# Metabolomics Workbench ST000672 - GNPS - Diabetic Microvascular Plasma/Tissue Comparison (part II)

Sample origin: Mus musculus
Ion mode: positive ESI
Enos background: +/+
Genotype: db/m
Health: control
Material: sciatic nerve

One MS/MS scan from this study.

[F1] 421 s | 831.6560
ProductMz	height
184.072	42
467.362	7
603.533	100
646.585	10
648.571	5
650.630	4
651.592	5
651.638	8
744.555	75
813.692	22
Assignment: Main product ions: 744.555 C41H79NO8P+, 651.638 C41H83N2O3+, 184.072 C5H15NO4P+. The ion is C46H92N2O8P+.
